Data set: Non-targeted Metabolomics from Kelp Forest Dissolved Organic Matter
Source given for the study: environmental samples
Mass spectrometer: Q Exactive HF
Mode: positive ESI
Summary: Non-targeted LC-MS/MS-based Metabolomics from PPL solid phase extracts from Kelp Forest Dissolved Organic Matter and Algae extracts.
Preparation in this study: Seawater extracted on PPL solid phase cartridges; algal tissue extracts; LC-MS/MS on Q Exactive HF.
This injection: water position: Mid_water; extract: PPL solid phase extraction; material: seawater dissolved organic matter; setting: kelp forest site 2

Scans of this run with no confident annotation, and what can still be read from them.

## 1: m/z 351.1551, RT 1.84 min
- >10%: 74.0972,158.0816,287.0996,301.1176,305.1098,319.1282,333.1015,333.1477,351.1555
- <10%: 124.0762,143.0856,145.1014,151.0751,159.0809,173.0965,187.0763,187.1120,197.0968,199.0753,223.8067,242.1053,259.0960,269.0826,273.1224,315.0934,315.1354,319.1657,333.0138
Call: Tentative composition C17H23N2O6+. A better scan would help confirm this.

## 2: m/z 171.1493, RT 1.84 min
- >10%: 55.0549 [C4H7+ (loss of C5H12N2O)],72.0450 [C3H6NO+ (loss of C6H13N)],83.0498 [C5H7O+ (loss of C4H12N2)],83.0860 [C6H11+ (loss of C3H8N2O)],89.0715 [C3H9N2O+ (loss of C6H10)],111.0445,125.0600,148.9770,171.1493 [precursor]
- <10%: 69.0706,79.0548,85.0290,89.9404,97.0292,97.0652 [C6H9O+ (loss of C3H10N2)],100.1124 [C6H14N+ (loss of C3H5NO)],107.0497,107.9508,111.0805,125.9610,128.0622,130.9666,139.0397,143.0858,153.0547,153.0735,156.0936,157.0129
Call: [M+H]+ of C9H18N2O; best candidate, uncertain: 3-Cyclohexyl-1,1-dimethylurea, CN(C)C(=O)NC1CCCCC1.
Possible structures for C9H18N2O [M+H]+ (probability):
  3-Cyclohexyl-1,1-dimethylurea, CN(C)C(=O)NC1CCCCC1, p=0.63
  none of these, p=0.37

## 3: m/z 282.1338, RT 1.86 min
- >10%: 74.0971 [C4H12N+],85.0766,176.1072 [C11H14NO+ (loss of C3H6O4)],190.0866 [C11H12NO2+ (loss of C3H8O3)],204.1015 [C12H14NO2+ (loss of C2H6O3)],208.1325,236.0924 [C12H14NO4+ (loss of C2H6O)],236.1280 [C13H18NO3+ (loss of CH2O2)],254.1400 [C13H20NO4+ (loss of CO)],264.0880,264.1232 [C14H18NO4+ (loss of H2O)],264.1594,282.1352 [precursor]
- <10%: 98.0609 [C5H8NO+ (loss of C9H12O4)],107.0859 [C8H11+ (loss of C6H9NO5)],124.0759 [C7H10NO+ (loss of C7H10O4)],133.1015 [C10H13+ (loss of C4H7NO5)],162.0909 [C10H12NO+ (loss of C4H8O4)],190.1233 [C12H16NO+ (loss of C2H4O4)],192.1020 [C11H14NO2+ (loss of C3H6O3)],197.0446 [C9H9O5+ (loss of C5H11N)],208.0973 [C11H14NO3+ (loss of C3H6O2)],218.0806,220.0966 [C12H14NO3+ (loss of C2H6O2)],222.1485,236.1627,246.1150,250.1071 [C13H16NO4+ (loss of CH4O)]
Call: Likely formula C14H19NO5 ([M+H]+, ion C14H20NO5+).

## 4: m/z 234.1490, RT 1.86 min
- >10%: 60.0815 [C3H10N+ (loss of C11H10O2)],150.0775,234.1492 [precursor]
- <10%: 73.0290 [C3H5O2+ (loss of C11H15N)],83.0494 [C5H7O+ (loss of C9H13NO)],91.0547 [C7H7+ (loss of C7H13NO2)],110.0603 [C6H8NO+ (loss of C8H12O)],115.0545 [C9H7+ (loss of C5H13NO2)],128.0529,129.0701 [C10H9+ (loss of C4H11NO2)],133.0650 [C9H9O+ (loss of C5H11NO)],136.0619,146.0600 [C9H8NO+ (loss of C5H12O)],146.0969 [C10H12N+ (loss of C4H8O2)],157.0650 [C11H9O+ (loss of C3H11NO)],160.1116 [C11H14N+ (loss of C3H6O2)],162.0919 [C10H12NO+ (loss of C4H8O)],174.0584,174.1275 [C12H16N+ (loss of C2H4O2)],188.0739,188.1076 [C12H14NO+ (loss of C2H6O)],189.8031,202.1249,206.1175 [C12H16NO2+ (loss of C2H4)],216.1021,216.1231,219.1244,220.1302
Call: Composition C14H20NO2+; not identified further.

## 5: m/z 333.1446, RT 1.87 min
- >10%: 74.0972 [C4H12N+],242.1052 [C14H14N2O2+•],271.0716 [C14H11N2O4+ (loss of C3H10O)],273.1222,301.1182 [C16H17N2O4+ (loss of CH4O)],315.0627,315.1335,333.1453 [precursor]
- <10%: 83.0498 [C5H7O+],111.0444 [C6H7O2+],135.0806 [C9H11O+ (loss of C8H10N2O4)],136.0762 [C8H10NO+ (loss of C9H11NO4)],151.0394 [C8H7O3+ (loss of C9H14N2O2)],159.0800 [C11H11O+ (loss of C6H10N2O4)],185.0969 [C13H13O+ (loss of C4H8N2O4)],199.0762 [C13H11O2+ (loss of C4H10N2O3)],213.0907 [C14H13O2+ (loss of C3H8N2O3)],217.0853,241.0955 [C11H15NO5+•],255.1114 [C12H17NO5+•],259.0620,259.0983,269.0856,283.1065,287.0970,287.1345,315.0977,315.1709
Call: Composition C17H21N2O5+; not identified further. A better scan would help confirm this.

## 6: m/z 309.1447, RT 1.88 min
- >10%: 122.0714,123.0793,263.0995,273.1229,291.0966,291.1338 [C15H19N2O4+ (loss of H2O)],309.1445 [precursor]
- <10%: 95.0496 [C6H7O+],119.0856 [C9H11+ (loss of C6H10N2O5)],171.0806 [C12H11O+ (loss of C3H10N2O4)],173.0600 [C11H9O2+ (loss of C4H12N2O3)],173.0956 [C12H13O+ (loss of C3H8N2O4)],174.0913 [C11H12NO+ (loss of C4H9NO4)],175.0755 [C11H11O2+ (loss of C4H10N2O3)],189.0910 [C12H13O2+ (loss of C3H8N2O3)],203.0692,204.1020 [C12H14NO2+ (loss of C3H7NO3)],217.0862 [C13H13O3+ (loss of C2H8N2O2)],231.1129 [C13H15N2O2+ (loss of C2H6O3)],246.1115,247.1437,249.1224,259.1075 [C14H15N2O3+ (loss of CH6O2)],263.1386,277.1189 [C14H17N2O4+ (loss of CH4O)],291.1717,292.1185 [C15H18NO5+ (loss of NH3)],292.1554
Call: Likely formula C15H20N2O5 ([M+H]+, ion C15H21N2O5+).

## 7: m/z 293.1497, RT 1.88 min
- >10%: 231.1499 [C14H19N2O+ (loss of CH2O3)],275.1020,275.1385,293.1506 [precursor]
- <10%: 119.0856 [C9H11+ (loss of C6H10N2O4)],131.0857 [C10H11+ (loss of C5H10N2O4)],133.0648 [C9H9O+ (loss of C6H12N2O3)],159.0802 [C11H11O+ (loss of C4H10N2O3)],161.0954,163.0751 [C10H11O2+ (loss of C5H10N2O2)],173.0601 [C11H9O2+ (loss of C4H12N2O2)],173.0959 [C12H13O+ (loss of C3H8N2O3)],187.0746,201.0889,203.1541 [C13H19N2+ (loss of C2H2O4)],204.1027 [C12H14NO2+ (loss of C3H7NO2)],215.1177 [C13H15N2O+ (loss of C2H6O3)],230.0806,233.1280,243.1130 [C14H15N2O2+ (loss of CH6O2)],247.1051,247.1455 [C14H19N2O2+ (loss of CH2O2)],249.1245 [C13H17N2O3+ (loss of C2H4O)],249.1603 [C14H21N2O2+ (loss of CO2)],257.1243,261.1240 [C14H17N2O3+ (loss of CH4O)],265.0813,276.1235 [C15H18NO4+ (loss of NH3)]
Call: Tentative composition C15H21N2O4+.

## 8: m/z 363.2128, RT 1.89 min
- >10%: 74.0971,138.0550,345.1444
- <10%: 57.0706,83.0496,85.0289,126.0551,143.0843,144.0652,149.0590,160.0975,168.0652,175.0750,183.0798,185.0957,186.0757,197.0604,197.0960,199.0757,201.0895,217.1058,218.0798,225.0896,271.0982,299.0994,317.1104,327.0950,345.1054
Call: Small ions: 138.0550 C7H8NO2+, 126.0551 C6H8NO2+, 74.0971 C4H12N+. Ranked ion formulas (unconfirmed): C16H31N2O7+, score 0.19.
